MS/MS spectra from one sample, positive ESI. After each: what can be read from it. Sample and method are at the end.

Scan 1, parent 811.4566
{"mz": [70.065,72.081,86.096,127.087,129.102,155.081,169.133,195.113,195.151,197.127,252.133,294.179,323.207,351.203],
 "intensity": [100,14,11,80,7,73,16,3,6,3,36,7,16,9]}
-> Ion formula probably C37H63N8O12+. Estimated probability 0.65. tR 3.3 min.
Peak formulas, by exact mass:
- 70.065 C4H8N+
- 72.081 C4H10N+
- 86.096 C5H12N+
- 127.087 C6H11N2O+
- 129.102 C6H13N2O+
- 155.081 C7H11N2O2+
- 169.133 C9H17N2O+
- 252.133 C12H18N3O3+

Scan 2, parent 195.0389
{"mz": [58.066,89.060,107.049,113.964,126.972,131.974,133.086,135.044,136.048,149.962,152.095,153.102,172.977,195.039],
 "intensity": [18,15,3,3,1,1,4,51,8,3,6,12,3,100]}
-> No formula scored well. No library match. tR 3.6 min.

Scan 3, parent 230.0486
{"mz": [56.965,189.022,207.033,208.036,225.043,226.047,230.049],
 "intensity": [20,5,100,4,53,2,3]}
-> Reads as siloxane background ion. Estimated probability 0.95. tR 3.6 min.

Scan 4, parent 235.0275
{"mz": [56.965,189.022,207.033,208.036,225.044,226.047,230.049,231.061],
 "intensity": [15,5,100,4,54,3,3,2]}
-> Reads as siloxane background ion. Estimated probability 0.95. tR 3.6 min.

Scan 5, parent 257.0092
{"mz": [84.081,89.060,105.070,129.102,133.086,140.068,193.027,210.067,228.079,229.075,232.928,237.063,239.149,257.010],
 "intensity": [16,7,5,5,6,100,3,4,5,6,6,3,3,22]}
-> No formula scored well. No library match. tR 3.6 min.

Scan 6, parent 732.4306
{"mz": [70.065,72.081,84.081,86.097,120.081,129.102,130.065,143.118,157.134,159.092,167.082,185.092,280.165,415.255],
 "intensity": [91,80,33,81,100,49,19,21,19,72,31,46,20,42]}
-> C36H58N7O9+; most likely C36H57N7O9 as [M+H]+. No structure assigned. A better scan would help confirm this. Estimated probability 0.84. tR 3.6 min.
Peak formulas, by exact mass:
- 70.065 C4H8N+
- 72.081 C4H10N+
- 84.081 C5H10N+
- 86.097 C5H12N+
- 120.081 C8H10N+
- 129.102 C6H13N2O+
- 130.065 C9H8N+
- 143.118 C7H15N2O+
- 157.134 C8H17N2O+
- 159.092 C10H11N2+
- 167.082 C8H11N2O2+
- 185.092 C8H13N2O3+
- 280.165 C14H22N3O3+
- 415.255 C19H35N4O6+

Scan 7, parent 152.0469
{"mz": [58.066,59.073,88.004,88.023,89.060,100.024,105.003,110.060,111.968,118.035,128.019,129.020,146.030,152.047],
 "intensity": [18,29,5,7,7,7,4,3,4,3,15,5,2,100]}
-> Low-mass fragments fit 89.060 C4H9O2+, 58.066 C3H8N+. Commonly read as 89.060 (polyethylene glycol unit), though other structures fit. No formula scored well. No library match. tR 3.7 min.

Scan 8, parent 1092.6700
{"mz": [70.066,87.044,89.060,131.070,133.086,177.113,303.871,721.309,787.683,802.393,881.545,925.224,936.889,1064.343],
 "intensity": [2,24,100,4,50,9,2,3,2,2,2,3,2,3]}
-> [M+NH4]+ of C48H98O25; best candidate, uncertain: OCCOCCOCCOCCOCCOCCOCCOCCOCCOCCOCCOCCOCCOCCOCCOCCOCCOCCOCCOCCOCCOCCOCCOCCO. Estimated probability 0.70. tR 3.7 min.
Chance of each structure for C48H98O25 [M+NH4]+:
- OCCOCCOCCOCCOCCOCCOCCOCCOCCOCCOCCOCCOCCOCCOCCOCCOCCOCCOCCOCCOCCOCCOCCOCCO 0.70
- none of these 0.30
Peak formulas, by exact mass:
- 87.044 C4H7O2+
- 89.060 C4H9O2+
- 133.086 C6H13O3+
- 177.113 C8H17O4+

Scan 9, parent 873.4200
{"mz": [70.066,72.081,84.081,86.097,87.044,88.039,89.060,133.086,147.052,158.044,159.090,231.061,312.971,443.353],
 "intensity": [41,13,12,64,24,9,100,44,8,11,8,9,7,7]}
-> Low-mass fragments fit 133.086 C6H13O3+, 89.060 C4H9O2+, 88.039 C3H6NO2+, 87.044 C4H7O2+, 86.097 C5H12N+, 84.081 C5H10N+, 72.081 C4H10N+, 70.066 C4H8N+. Commonly read as 133.086 (polyethylene glycol unit), 89.060 (polyethylene glycol unit), 86.097 (leucine or isoleucine immonium), though other structures fit. No formula scored well. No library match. tR 3.7 min.

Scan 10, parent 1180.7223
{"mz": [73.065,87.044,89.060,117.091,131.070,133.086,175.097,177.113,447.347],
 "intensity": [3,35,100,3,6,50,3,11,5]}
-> [M+NH4]+ of C52H106O27; best candidate, uncertain: OCCOCCOCCOCCOCCOCCOCCOCCOCCOCCOCCOCCOCCOCCOCCOCCOCCOCCOCCOCCOCCOCCOCCOCCOCCOCCO. Estimated probability 0.56. tR 3.8 min.
Chance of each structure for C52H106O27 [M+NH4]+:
- OCCOCCOCCOCCOCCOCCOCCOCCOCCOCCOCCOCCOCCOCCOCCOCCOCCOCCOCCOCCOCCOCCOCCOCCOCCOCCO 0.56
- none of these 0.44
Peak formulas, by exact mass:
- 87.044 C4H7O2+
- 89.060 C4H9O2+
- 131.070 C6H11O3+
- 133.086 C6H13O3+
- 177.113 C8H17O4+
- 447.347 C28H47O4+

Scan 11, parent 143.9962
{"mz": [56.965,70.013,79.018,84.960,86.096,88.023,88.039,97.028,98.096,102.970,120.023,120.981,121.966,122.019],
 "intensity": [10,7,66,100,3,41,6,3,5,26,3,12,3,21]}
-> Low-mass fragments fit 79.018 C5H3O+. No formula scored well. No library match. tR 3.8 min.

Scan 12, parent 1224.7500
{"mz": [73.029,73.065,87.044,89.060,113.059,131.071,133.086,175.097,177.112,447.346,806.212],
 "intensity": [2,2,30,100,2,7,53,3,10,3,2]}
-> C54H114NO28+; most likely C54H110O28 as [M+NH4]+. No structure assigned. Estimated probability 0.76. tR 3.8 min.
Chance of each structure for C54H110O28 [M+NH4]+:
- heptacosaethylene glycol, OCCOCCOCCOCCOCCOCCOCCOCCOCCOCCOCCOCCOCCOCCOCCOCCOCCOCCOCCOCCOCCOCCOCCOCCOCCOCCOCCO 0.43
- none of these 0.57
Peak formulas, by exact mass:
- 87.044 C4H7O2+
- 89.060 C4H9O2+
- 131.071 C6H11O3+
- 133.086 C6H13O3+
- 177.112 C8H17O4+

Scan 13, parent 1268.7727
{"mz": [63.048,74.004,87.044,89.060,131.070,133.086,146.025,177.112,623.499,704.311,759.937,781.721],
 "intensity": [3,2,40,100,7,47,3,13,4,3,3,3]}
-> C56H118NO29+; most likely C56H114O29 as [M+NH4]+. No structure assigned. Estimated probability 0.79. tR 3.9 min.
Chance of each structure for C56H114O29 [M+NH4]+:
- OCCOCCOCCOCCOCCOCCOCCOCCOCCOCCOCCOCCOCCOCCOCCOCCOCCOCCOCCOCCOCCOCCOCCOCCOCCOCCOCCOCCO 0.51
- none of these 0.49
Peak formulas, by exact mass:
- 87.044 C4H7O2+
- 89.060 C4H9O2+
- 131.070 C6H11O3+
- 133.086 C6H13O3+
- 177.112 C8H17O4+

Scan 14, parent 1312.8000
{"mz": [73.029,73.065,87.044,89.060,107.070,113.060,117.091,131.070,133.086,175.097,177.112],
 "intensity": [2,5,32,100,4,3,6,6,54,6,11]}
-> [M+NH4]+ of C58H118O30; best candidate, uncertain: OCCOCCOCCOCCOCCOCCOCCOCCOCCOCCOCCOCCOCCOCCOCCOCCOCCOCCOCCOCCOCCOCCOCCOCCOCCOCCOCCOCCOCCO. Estimated probability 0.53. tR 3.9 min.
Chance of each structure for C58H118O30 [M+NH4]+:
- OCCOCCOCCOCCOCCOCCOCCOCCOCCOCCOCCOCCOCCOCCOCCOCCOCCOCCOCCOCCOCCOCCOCCOCCOCCOCCOCCOCCOCCO 0.53
- none of these 0.47
Peak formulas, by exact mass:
- 73.065 C4H9O+
- 87.044 C4H7O2+
- 89.060 C4H9O2+
- 117.091 C6H13O2+
- 131.070 C6H11O3+
- 133.086 C6H13O3+
- 175.097 C8H15O4+
- 177.112 C8H17O4+

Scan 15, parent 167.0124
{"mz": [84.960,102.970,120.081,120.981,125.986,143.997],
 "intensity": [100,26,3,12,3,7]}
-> Reads as inorganic or metal-containing ion. Estimated probability 0.80. tR 3.9 min.

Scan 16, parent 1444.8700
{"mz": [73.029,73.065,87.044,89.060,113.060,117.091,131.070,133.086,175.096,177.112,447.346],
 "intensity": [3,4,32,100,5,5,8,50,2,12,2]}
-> Low-mass fragments fit 133.086 C6H13O3+, 131.070 C6H11O3+, 117.091 C6H13O2+, 113.060 C6H9O2+, 89.060 C4H9O2+, 87.044 C4H7O2+. Commonly read as 133.086 (polyethylene glycol unit), 89.060 (polyethylene glycol unit), though other structures fit. No formula scored well. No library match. tR 4.0 min.

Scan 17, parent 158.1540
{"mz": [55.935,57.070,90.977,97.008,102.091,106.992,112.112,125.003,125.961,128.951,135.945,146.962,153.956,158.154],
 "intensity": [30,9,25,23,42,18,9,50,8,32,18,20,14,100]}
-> C9H20NO+; most likely C9H19NO as [M+H]+. No structure assigned. Some main peaks are unassigned, so the spectrum may be mixed. tR 4.4 min.

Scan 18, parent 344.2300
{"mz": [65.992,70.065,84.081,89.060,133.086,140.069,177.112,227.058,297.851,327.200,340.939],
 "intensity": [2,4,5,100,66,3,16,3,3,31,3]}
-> Low-mass fragments fit 133.086 C6H13O3+, 89.060 C4H9O2+. Commonly read as 133.086 (polyethylene glycol unit), 89.060 (polyethylene glycol unit), though other structures fit. No formula scored well. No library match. tR 4.5 min.

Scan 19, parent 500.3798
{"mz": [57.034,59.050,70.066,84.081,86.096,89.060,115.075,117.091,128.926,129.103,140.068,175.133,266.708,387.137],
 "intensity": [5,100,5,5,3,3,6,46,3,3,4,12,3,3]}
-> Likely PPG (8), CC(O)COC(C)COC(C)COC(C)COC(C)COC(C)COC(C)COC(C)CO (C24H50O9, [M+NH4]+). Likely class: Organooxygen compounds. Estimated probability 0.71. tR 4.6 min.
Chance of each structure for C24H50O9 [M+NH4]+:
- PPG (8), CC(O)COC(C)COC(C)COC(C)COC(C)COC(C)COC(C)COC(C)CO 0.71
- CC(O)COC(C)COC(C)COC(C)COCC(C)OCC(C)OCC(C)OCC(C)O 0.06
- none of these 0.23
Peak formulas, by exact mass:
- 57.034 C3H5O+
- 59.050 C3H7O+
- 115.075 C6H11O2+
- 117.091 C6H13O2+
- 175.133 C9H19O3+

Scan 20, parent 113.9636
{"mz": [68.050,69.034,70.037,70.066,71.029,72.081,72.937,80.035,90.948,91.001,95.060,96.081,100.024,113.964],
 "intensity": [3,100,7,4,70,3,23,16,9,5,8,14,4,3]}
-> Reads as iron adduct ion (FeC2H4NO+). A better scan would help confirm this. Estimated probability 0.93. tR 4.7 min.

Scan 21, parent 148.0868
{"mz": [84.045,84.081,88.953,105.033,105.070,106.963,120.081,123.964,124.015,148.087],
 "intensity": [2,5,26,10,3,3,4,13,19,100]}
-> Ion formula probably C8H10N3+. This spectrum alone may not be enough to confirm it. tR 4.8 min.

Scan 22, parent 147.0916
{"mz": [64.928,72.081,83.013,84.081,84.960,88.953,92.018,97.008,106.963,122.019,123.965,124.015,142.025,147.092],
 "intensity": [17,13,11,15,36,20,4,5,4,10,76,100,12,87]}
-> Ion formula probably C9H11N2+. This spectrum alone may not be enough to confirm it. Some main peaks are unassigned, so the spectrum may be mixed. tR 4.8 min.

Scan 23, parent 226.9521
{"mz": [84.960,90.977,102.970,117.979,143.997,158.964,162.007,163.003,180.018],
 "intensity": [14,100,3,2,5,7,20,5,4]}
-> Reads as inorganic or metal-containing ion. Estimated probability 0.80. tR 4.8 min.

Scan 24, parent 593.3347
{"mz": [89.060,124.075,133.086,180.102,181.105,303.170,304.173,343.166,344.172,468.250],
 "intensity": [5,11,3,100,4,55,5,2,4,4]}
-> [M+H]+ of C33H44N4O6; best candidate, uncertain: Urobilinogen, CCC1=C(C)C(Cc2[nH]c(Cc3[nH]c(CC4NC(=O)C(C)=C4CC)c(C)c3CCC(=O)O)c(CCC(=O)O)c2C)NC1=O. Likely class: Tetrapyrroles and derivatives. Estimated probability 0.64. tR 5.1 min.
Chance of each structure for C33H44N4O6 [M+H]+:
- Urobilinogen, CCC1=C(C)C(Cc2[nH]c(Cc3[nH]c(CC4NC(=O)C(C)=C4CC)c(C)c3CCC(=O)O)c(CCC(=O)O)c2C)NC1=O 0.64
- CCC1=C(C)C(Cc2[nH]c(Cc3[nH]c(CC4NC(=O)C(CC)=C4C)c(C)c3CCC(=O)O)c(CCC(=O)O)c2C)NC1=O 0.06
- none of these 0.30
Peak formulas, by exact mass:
- 124.075 C7H10NO+
- 180.102 C10H14NO2+
- 303.170 C17H23N2O3+

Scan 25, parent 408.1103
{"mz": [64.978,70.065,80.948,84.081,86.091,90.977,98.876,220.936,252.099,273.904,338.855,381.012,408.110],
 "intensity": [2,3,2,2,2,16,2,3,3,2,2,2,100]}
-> The ion is C18H19N5NaO3S+. This ion alone may not settle the call. tR 5.1 min.

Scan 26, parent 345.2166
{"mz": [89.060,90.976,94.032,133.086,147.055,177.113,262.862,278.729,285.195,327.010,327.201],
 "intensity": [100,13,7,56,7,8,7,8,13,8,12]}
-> Ion formula probably C20H29N2O3+. Estimated probability 0.72. tR 5.1 min.
Peak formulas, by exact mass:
- 147.055 C8H7N2O+
- 285.195 C18H25N2O+ (C2H4O2 lost)

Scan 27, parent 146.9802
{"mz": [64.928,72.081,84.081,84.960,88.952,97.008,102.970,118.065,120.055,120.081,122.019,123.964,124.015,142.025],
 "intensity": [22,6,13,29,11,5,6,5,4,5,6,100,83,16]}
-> Reads as inorganic or metal-containing ion. A better scan would help confirm this. Estimated probability 0.78. tR 5.1 min.

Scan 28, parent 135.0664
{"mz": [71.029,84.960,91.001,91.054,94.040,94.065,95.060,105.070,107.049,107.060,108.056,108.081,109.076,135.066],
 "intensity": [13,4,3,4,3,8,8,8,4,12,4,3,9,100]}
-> Ion formula probably C6H7N4+. tR 5.2 min.

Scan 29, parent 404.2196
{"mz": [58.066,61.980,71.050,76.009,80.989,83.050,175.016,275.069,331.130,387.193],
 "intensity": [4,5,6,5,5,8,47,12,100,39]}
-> Reads as metal adduct ion. Estimated probability 0.57. tR 5.4 min.

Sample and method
Organism: Homo sapiens
Instrument: Q Exactive
Preparation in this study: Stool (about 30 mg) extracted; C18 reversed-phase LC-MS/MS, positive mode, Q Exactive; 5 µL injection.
Sample metadata: method: C18 reversed-phase, positive mode, Q Exactive; clinical group: inflammatory bowel disease; material: feces
Project: SEED - Hyperbaric
Tags: stool
MassIVE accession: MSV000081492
